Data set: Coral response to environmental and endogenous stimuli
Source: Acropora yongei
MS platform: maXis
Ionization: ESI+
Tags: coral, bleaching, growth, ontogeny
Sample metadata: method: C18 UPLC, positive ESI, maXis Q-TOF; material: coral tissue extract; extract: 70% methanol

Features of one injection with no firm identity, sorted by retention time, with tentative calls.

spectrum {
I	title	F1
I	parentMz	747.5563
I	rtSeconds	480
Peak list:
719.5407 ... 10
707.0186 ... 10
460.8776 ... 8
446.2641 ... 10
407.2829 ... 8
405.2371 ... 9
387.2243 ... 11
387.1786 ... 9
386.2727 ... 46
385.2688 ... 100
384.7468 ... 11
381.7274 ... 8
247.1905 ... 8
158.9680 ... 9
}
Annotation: Likely formula C23H38O3 ([2M+Na]+, ion C46H76NaO6+). This ion alone may not settle the call. (p = 0.74).
Peak formulas, by exact mass: m/z 247.1905 C13H27O4+; m/z 385.2688 C23H38NaO3+; m/z 405.2371 C25H34NaO3+; m/z 407.2829 C24H39O5+

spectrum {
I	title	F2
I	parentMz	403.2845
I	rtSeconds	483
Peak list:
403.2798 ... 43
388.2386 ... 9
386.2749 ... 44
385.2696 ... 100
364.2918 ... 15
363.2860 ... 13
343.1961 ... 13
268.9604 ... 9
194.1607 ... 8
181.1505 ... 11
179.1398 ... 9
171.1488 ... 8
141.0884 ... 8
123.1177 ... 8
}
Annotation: Best ion formula, uncertain: C23H40NaO4+. A better scan would help confirm this. (p = 0.78).
Peak formulas, by exact mass: m/z 123.1177 C9H15+; m/z 141.0884 C6H14NaO2+; m/z 179.1398 C10H20NaO+; m/z 385.2696 C23H38NaO3+

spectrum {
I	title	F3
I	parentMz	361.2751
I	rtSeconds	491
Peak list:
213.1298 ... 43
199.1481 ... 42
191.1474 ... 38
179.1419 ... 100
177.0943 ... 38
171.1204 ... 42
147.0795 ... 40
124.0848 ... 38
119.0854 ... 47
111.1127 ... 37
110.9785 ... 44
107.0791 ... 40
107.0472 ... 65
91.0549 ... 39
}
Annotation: Best ion formula, uncertain: C23H37O3+. Much of the strong signal is not assigned to this ion.

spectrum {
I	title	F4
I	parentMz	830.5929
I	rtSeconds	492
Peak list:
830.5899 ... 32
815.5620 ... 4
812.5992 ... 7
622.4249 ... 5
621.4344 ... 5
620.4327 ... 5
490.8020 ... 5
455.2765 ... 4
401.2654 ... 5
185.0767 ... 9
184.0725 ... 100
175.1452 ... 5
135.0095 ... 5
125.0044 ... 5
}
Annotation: Best ion formula, uncertain: C45H85NO10P+.
Peak formulas, by exact mass: m/z 184.0725 C5H15NO4P+; m/z 830.5899 C45H85NO10P+ (precursor)

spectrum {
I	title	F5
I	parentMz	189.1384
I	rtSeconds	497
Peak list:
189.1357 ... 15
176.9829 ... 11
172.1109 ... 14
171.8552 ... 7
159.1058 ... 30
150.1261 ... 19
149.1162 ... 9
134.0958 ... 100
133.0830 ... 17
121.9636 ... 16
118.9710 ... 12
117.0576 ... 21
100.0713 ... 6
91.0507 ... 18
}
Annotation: Best ion formula, uncertain: C12H17N2+. (p = 0.55).
Peak formulas, by exact mass: m/z 134.0958 C9H12N+; m/z 150.1261 C10H16N+; m/z 172.1109 C12H14N+

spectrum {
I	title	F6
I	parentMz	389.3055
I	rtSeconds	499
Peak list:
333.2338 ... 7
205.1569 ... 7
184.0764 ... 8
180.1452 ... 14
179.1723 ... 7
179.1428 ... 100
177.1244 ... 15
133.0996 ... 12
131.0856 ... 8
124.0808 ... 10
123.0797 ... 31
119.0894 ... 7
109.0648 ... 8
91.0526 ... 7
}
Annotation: Best ion formula, uncertain: C25H41O3+. A better scan would help confirm this. (p = 0.88).
Peak formulas, by exact mass: m/z 91.0526 C7H7+; m/z 109.0648 C7H9O+; m/z 123.0797 C8H11O+; m/z 131.0856 C10H11+; m/z 133.0996 C10H13+; m/z 179.1428 C12H19O+; m/z 205.1569 C14H21O+

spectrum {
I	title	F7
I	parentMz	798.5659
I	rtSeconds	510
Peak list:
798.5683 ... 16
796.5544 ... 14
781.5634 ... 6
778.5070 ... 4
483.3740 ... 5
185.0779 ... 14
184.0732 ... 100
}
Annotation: Likely formula C44H80NO9P ([M+H]+, ion C44H81NO9P+). Likely class: Glycerophospholipids. (p = 0.81).
Peak formulas, by exact mass: m/z 184.0732 C5H15NO4P+; m/z 798.5683 C44H81NO9P+ (precursor)

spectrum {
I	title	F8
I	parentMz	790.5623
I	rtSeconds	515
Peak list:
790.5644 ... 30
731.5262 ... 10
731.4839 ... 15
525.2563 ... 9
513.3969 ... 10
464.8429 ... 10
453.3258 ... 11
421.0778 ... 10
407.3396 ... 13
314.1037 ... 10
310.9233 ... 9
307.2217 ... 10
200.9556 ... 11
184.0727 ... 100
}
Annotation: Best ion formula, uncertain: C42H81NO10P+. A better scan would help confirm this. (p = 0.83).
Peak formulas, by exact mass: m/z 184.0727 C5H15NO4P+; m/z 314.1037 C17H16NO5+; m/z 453.3258 C26H45O6+; m/z 513.3969 C26H58O7P+; m/z 731.4839 C39H72O10P+; m/z 731.5262 C40H76O9P+; m/z 790.5644 C42H81NO10P+ (precursor)

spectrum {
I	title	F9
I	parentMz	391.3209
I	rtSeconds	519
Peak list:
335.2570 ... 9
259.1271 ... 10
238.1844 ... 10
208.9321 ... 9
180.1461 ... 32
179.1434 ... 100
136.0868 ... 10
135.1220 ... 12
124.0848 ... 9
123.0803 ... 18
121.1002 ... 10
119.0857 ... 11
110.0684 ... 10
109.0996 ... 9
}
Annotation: Best ion formula, uncertain: C25H43O3+. (p = 0.54).
Peak formulas, by exact mass: m/z 109.0996 C8H13+; m/z 119.0857 C9H11+; m/z 121.1002 C9H13+; m/z 123.0803 C8H11O+; m/z 179.1434 C12H19O+; m/z 335.2570 C21H35O3+

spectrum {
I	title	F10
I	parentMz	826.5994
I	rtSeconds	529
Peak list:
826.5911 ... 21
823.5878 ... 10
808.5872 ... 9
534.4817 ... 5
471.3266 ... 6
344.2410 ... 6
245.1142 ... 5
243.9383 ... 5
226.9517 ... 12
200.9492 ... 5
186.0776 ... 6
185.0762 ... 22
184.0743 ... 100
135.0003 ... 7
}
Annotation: Tentatively the lipid PC 38:4;O (C46H84NO9P, [M+H]+). (p = 0.69).
Peak formulas, by exact mass: m/z 808.5872 C46H83NO8P+; m/z 826.5911 C46H85NO9P+ (precursor)

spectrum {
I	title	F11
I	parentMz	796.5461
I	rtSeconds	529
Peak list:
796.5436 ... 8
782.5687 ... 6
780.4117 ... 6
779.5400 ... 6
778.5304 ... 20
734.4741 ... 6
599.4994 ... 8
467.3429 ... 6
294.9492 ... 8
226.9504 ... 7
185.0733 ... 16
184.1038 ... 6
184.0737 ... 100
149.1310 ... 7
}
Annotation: Likely formula C44H78NO9P ([M+H]+, ion C44H79NO9P+). Likely class: Glycerophospholipids. (p = 0.74).
Peak formulas, by exact mass: m/z 149.1310 C11H17+; m/z 734.4741 C41H69NO8P+; m/z 778.5304 C44H77NO8P+; m/z 796.5436 C44H79NO9P+ (precursor)

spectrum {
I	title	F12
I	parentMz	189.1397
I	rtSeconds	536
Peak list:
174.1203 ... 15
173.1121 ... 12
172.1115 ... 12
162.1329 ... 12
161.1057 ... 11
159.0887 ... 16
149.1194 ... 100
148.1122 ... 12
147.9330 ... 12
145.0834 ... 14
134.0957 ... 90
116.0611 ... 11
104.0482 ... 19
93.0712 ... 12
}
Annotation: Likely formula C12H16N2 ([M+H]+, ion C12H17N2+). (p = 0.84).
Peak formulas, by exact mass: m/z 93.0712 C7H9+; m/z 104.0482 C7H6N+; m/z 134.0957 C9H12N+; m/z 148.1122 C10H14N+; m/z 161.1057 C10H13N2+; m/z 172.1115 C12H14N+

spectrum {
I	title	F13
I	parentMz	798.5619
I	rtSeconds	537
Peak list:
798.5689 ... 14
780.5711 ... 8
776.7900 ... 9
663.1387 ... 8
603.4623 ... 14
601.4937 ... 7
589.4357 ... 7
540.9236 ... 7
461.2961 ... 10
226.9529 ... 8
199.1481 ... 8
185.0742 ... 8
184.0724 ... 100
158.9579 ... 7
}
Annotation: Best ion formula, uncertain: C44H81NO9P+. (p = 0.64).
Peak formulas, by exact mass: m/z 184.0724 C5H15NO4P+; m/z 199.1481 C15H19+; m/z 798.5689 C44H81NO9P+ (precursor)

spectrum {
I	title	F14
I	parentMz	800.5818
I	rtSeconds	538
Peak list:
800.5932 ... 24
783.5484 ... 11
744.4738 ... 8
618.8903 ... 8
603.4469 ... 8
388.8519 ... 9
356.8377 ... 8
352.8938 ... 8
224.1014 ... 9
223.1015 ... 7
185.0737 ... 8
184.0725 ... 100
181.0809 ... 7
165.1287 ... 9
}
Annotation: Tentatively the lipid PC 36:3;O (C44H82NO9P, [M+H]+). (p = 0.57).
Peak formulas, by exact mass: m/z 165.1287 C11H17O+; m/z 184.0725 C5H15NO4P+; m/z 783.5484 C44H80O9P+

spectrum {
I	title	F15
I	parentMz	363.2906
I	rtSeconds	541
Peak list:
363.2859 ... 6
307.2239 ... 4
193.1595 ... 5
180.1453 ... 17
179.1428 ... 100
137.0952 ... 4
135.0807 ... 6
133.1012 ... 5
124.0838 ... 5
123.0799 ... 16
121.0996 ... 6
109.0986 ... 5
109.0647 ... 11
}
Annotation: Tentatively methyl 11-(3,4-dimethyl-5-pentylfuran-2-yl)undec-10-enoate, CCCCCc1oc(C=CCCCCCCCCC(=O)OC)c(C)c1C or a related isomer (C23H38O3, [M+H]+). Likely class: Fatty Acyls. (p = 0.52).
Peak formulas, by exact mass: m/z 109.0647 C7H9O+; m/z 121.0996 C9H13+; m/z 123.0799 C8H11O+; m/z 133.1012 C10H13+; m/z 135.0807 C9H11O+; m/z 137.0952 C9H13O+; m/z 179.1428 C12H19O+; m/z 193.1595 C13H21O+; m/z 307.2239 C19H31O3+; m/z 363.2859 C23H39O3+ (precursor)
Chance of each structure for C23H38O3 [M+H]+: methyl 11-(3,4-dimethyl-5-pentylfuran-2-yl)undec-10-enoate, CCCCCc1oc(C=CCCCCCCCCC(=O)OC)c(C)c1C: 33%; not listed: 67%

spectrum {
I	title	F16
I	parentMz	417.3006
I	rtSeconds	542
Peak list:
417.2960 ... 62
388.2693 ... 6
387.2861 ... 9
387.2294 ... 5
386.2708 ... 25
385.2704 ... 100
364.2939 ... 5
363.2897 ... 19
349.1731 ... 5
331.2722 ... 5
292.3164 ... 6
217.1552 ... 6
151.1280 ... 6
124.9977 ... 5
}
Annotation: Likely formula C24H42O4 ([M+Na]+, ion C24H42NaO4+). A better scan would help confirm this. (p = 0.75).
Peak formulas, by exact mass: m/z 217.1552 C13H22NaO+; m/z 385.2704 C23H38NaO3+; m/z 387.2861 C23H40NaO3+; m/z 417.2960 C24H42NaO4+ (precursor)

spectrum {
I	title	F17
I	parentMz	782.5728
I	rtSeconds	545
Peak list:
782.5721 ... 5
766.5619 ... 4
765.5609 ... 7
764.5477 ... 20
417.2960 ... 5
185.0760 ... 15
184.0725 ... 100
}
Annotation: Likely the lipid PC 36:4 (C44H80NO8P, [M+H]+). (p = 0.74).
Peak formulas, by exact mass: m/z 184.0725 C5H15NO4P+; m/z 782.5721 C44H81NO8P+ (precursor)

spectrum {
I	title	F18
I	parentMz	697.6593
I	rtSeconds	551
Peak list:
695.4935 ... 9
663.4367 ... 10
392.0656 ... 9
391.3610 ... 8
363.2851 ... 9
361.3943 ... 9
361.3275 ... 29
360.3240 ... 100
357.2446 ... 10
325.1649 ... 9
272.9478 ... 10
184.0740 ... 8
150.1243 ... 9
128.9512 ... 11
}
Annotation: Best ion formula, uncertain: C44H86N2NaO2+. This ion alone may not settle the call. (p = 0.75).
Peak formulas, by exact mass: m/z 150.1243 C8H17NNa+; m/z 391.3610 C26H47O2+

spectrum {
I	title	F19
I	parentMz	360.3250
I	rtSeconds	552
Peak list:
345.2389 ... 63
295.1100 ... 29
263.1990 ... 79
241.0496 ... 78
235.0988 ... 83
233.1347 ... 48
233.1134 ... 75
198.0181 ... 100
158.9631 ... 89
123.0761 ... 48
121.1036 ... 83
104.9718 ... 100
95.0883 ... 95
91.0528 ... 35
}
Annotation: Ion formula C22H43NNaO+; adduct and structure open. This ion alone may not settle the call. Much of the strong signal is not assigned to this ion.

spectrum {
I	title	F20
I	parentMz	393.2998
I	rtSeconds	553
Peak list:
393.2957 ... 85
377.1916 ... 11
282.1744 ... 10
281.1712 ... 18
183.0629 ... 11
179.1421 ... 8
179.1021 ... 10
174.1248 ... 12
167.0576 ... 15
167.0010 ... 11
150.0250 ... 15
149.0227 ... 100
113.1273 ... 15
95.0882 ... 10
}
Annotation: Ion formula C22H42NaO4+; adduct and structure open. A better scan would help confirm this.

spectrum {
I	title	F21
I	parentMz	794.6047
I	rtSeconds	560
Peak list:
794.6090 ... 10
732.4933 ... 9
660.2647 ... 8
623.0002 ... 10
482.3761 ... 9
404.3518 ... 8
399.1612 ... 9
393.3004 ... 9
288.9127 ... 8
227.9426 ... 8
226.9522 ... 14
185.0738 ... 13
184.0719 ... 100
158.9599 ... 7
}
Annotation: Likely formula C46H84NO7P ([M+H]+, ion C46H85NO7P+). Likely class: Glycerophospholipids. (p = 0.74).
Peak formulas, by exact mass: m/z 184.0719 C5H15NO4P+; m/z 393.3004 C24H41O4+; m/z 404.3518 C26H46NO2+; m/z 482.3761 C28H53NO3P+; m/z 794.6090 C46H85NO7P+ (precursor)

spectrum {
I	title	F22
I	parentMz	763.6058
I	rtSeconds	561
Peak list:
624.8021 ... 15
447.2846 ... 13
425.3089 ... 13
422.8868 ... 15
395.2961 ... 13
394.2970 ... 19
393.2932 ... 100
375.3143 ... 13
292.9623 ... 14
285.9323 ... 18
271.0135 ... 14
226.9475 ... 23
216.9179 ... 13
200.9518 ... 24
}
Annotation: Best ion formula, uncertain: C41H84N2O8P+. A better scan would help confirm this.

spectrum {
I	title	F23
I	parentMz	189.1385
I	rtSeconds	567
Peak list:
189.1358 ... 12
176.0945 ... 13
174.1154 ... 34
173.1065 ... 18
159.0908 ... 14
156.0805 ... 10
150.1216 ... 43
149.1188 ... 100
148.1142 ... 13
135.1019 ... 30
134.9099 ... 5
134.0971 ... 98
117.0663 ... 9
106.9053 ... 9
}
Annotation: Ion formula C12H17N2+; adduct and structure open. A better scan would help confirm this. (p = 0.97).
Peak formulas, by exact mass: m/z 134.0971 C9H12N+; m/z 159.0908 C10H11N2+; m/z 173.1065 C11H13N2+

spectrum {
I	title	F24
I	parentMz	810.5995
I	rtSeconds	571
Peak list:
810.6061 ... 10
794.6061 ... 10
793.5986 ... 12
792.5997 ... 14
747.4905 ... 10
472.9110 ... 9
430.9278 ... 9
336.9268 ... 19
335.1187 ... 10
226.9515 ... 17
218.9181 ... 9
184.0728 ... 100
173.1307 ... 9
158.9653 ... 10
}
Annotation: Likely the lipid PC 38:4 (C46H84NO8P, [M+H]+). (p = 0.74).
Peak formulas, by exact mass: m/z 173.1307 C13H17+; m/z 184.0728 C5H15NO4P+; m/z 810.6061 C46H85NO8P+ (precursor)

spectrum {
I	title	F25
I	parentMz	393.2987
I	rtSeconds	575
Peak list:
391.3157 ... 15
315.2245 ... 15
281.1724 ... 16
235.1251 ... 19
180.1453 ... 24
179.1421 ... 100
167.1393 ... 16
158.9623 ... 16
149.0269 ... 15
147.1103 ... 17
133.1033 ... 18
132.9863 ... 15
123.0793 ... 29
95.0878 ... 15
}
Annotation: Best ion formula, uncertain: C24H41O4+. Much of the strong signal is not assigned to this ion.

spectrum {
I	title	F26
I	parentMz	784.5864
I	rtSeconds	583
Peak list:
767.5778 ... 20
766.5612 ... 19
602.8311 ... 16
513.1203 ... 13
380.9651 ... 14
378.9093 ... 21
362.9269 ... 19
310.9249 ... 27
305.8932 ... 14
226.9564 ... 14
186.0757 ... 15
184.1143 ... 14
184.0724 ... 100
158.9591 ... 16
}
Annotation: Likely formula C44H82NO8P ([M+H]+, ion C44H83NO8P+). Much of the strong signal is not assigned to this ion.

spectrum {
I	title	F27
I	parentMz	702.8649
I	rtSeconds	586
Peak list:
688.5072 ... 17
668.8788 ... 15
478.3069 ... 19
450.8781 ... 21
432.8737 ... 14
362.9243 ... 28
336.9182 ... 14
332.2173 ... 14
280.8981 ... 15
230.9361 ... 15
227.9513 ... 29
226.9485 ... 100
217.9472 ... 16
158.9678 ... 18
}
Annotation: Likely salt cluster ion: C7H14O21P2Na9+. A better scan would help confirm this. (p = 0.78)

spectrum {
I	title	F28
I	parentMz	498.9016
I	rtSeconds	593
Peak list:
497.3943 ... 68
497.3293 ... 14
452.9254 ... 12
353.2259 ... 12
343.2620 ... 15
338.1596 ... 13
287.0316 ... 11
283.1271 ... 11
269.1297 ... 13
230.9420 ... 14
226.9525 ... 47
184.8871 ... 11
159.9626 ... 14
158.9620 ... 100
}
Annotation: Reads as inorganic or metal-containing ion. A better scan would help confirm this. (p = 0.75)

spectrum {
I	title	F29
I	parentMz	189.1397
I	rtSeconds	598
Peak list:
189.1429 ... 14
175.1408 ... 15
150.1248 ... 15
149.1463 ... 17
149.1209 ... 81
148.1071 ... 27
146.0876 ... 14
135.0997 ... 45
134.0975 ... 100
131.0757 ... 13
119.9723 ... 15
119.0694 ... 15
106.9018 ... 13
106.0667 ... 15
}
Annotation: Ion formula C12H17N2+; adduct and structure open. A better scan would help confirm this. Much of the strong signal is not assigned to this ion.
